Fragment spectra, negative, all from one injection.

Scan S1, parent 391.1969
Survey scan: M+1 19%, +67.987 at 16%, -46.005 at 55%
peak 59.0138 100 (C2H3O2-)
peak 87.0089 28 (C3H3O3-)
peak 113.8794 19
peak 126.7428 24
peak 131.1810 19
peak 216.4898 19
What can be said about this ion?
Ion formula C18H31O9-; adduct and structure open. Estimated probability 0.92. Eluted at 15.0 min. Collision energy 30.

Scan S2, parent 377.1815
peak 59.0140 100 (C2H3O2-)
peak 73.0299 40 (C3H5O2-)
peak 96.0154 34
peak 339.8193 34
Which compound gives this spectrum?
Tentative composition C17H29O9-. Estimated probability 0.85. The spectrum may be mixed. Eluted at 15.0 min. Collision energy 30.

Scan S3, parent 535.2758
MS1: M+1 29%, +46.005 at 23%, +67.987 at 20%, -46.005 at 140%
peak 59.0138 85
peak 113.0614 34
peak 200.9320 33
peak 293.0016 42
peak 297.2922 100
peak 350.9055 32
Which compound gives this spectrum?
Tentative composition C25H43O12-. Another ion of the same compound would help confirm this. Eluted at 15.0 min. Collision energy 30.

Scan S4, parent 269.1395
peak 73.0296 82 (C3H5O2- loss of C11H16O3)
peak 76.9108 92
peak 77.0573 69
peak 225.1499 100 (C13H21O3- loss of CO2)
peak 269.1417 86 (C14H21O5- (precursor))
Which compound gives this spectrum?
Tentative composition C14H21O5-. This scan alone may not settle the call. Estimated probability 0.90. The spectrum may be mixed. Eluted at 15.0 min. Collision energy 30.

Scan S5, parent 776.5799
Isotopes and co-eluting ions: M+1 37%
peak 140.0124 3
peak 281.2484 100 (C18H33O2-)
peak 282.2534 6
peak 303.2314 5
peak 326.0539 2
peak 512.3359 5 (C24H51NO8P-)
peak 548.4538 2
peak 776.5905 11
Identity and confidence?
C42H83NO9P-; most likely C42H84NO9P as [M-H]-. No structure assigned. Class: Glycerophospholipids. Estimated probability 0.75. Eluted at 15.0 min. Collision energy 30.

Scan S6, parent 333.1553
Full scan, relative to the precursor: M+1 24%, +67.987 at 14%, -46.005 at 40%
peak 57.0349 29 (C3H5O-)
peak 59.0140 100 (C2H3O2-)
peak 143.0712 30 (C7H11O3- loss of C8H14O5)
peak 214.0645 26
Best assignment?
Tentative composition C15H25O8-. Estimated probability 0.64. Eluted at 15.1 min. Collision energy 30.

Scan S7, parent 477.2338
peak 57.0346 16 (C3H5O-)
peak 59.0138 100 (C2H3O2-)
peak 75.9064 14
peak 97.0658 25 (C6H9O-)
peak 99.0454 14 (C5H7O2-)
peak 113.0607 19 (C6H9O2-)
peak 445.3804 16
Annotation?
Tentative composition C22H37O11-. Estimated probability 0.68. The spectrum may be mixed. Eluted at 15.1 min. Collision energy 30.

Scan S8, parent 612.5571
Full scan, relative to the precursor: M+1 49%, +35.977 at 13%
peak 68.0624 5
peak 241.2187 6
peak 253.2186 7
peak 281.2850 11 (C19H37O-)
peak 326.3053 6
peak 327.2903 30 (C20H39O3-)
peak 341.3064 3 (C21H41O3-)
peak 352.3203 3
peak 368.3149 3
peak 370.3319 20 (C22H44NO3-)
peak 370.3853 4
peak 382.3336 15 (C23H44NO3-)
peak 612.5569 100 (C37H74NO5- (precursor))
Identity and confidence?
Probably Cer 37:0;O4, C37H75NO5, as [M-H]-. Estimated probability 0.89. Eluted at 15.1 min. Collision energy 30.

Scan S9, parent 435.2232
peak 57.0345 44 (C3H5O-)
peak 59.0140 100 (C2H3O2-)
peak 62.9554 25
peak 189.1936 26
peak 255.2328 24 (C16H31O2- loss of C4H4O8)
peak 286.7682 24
Identity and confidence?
Ion formula C20H35O10-; adduct and structure open. This scan alone may not settle the call. Estimated probability 0.94. The spectrum may be mixed. Eluted at 15.1 min. Collision energy 30.

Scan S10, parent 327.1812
peak 59.0139 100 (C2H3O2-)
peak 87.0091 33 (C3H3O3-)
peak 91.0419 26
peak 183.9466 29
peak 202.0753 29
peak 203.7782 31
Annotation?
Tentative composition C17H27O6-. Estimated probability 0.64. The spectrum may be mixed. Eluted at 15.1 min. Collision energy 30.

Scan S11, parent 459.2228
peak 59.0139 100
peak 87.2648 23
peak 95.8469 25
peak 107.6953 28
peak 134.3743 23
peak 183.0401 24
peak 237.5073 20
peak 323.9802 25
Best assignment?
Ion formula C22H35O10-; adduct and structure open. This scan alone may not settle the call. Some main peaks are unassigned, so the spectrum may be mixed. The spectrum may be mixed. Eluted at 15.1 min. Collision energy 30.

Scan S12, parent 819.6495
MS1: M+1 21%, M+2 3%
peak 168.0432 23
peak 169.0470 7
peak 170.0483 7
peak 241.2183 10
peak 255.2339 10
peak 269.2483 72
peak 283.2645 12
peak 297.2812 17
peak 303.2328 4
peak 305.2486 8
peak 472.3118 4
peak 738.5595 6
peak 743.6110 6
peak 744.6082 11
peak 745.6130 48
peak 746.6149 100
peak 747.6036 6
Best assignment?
Tentative composition C45H90N2O8P-. What was isolated is the M+2 isotope of that ion. Estimated probability 0.69. Eluted at 15.1 min. Collision energy 30.

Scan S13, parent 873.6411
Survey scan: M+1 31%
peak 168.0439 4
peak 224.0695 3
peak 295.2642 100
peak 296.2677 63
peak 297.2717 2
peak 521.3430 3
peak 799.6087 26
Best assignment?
Probably PC 38:2, C46H88NO8P, as [M+CH3COO]-. What was isolated is the M+1 isotope of that ion. Estimated probability 0.86. Eluted at 15.1 min. Collision energy 30.

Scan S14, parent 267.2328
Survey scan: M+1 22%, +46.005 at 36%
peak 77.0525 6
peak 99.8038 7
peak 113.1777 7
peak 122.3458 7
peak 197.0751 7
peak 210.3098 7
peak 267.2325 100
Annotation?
Tentative composition C17H31O2-. Another ion of the same compound would help confirm this. Eluted at 15.1 min. Collision energy 30.

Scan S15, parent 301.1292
peak 59.0137 100 (C2H3O2-)
peak 87.0088 33 (C3H3O3-)
peak 87.0460 26 (C4H7O2-)
peak 97.0657 25 (C6H9O-)
peak 129.0559 22 (C6H9O3- loss of C8H12O4)
peak 142.8133 19
peak 215.0549 18
peak 301.1291 31 (C14H21O7- (precursor))
What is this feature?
Tentative composition C14H21O7-. Estimated probability 0.68. The spectrum may be mixed. Eluted at 15.1 min. Collision energy 30.

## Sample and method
Sample origin: Caenorhabditis elegans
Instrument: Thermo Orbitrap ID-X Tribrid
Study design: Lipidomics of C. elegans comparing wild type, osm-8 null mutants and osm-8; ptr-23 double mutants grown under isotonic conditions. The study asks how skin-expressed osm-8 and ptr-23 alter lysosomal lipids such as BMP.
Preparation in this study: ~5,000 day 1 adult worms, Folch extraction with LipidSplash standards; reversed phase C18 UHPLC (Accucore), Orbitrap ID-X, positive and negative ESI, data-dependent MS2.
Sample: time: day 1 adult; genotype: wild type; method: negative mode lipidomics, C18; material: whole worms (day 1 adults); medium: NGM plates with OP50, 51 mM NaCl
Title: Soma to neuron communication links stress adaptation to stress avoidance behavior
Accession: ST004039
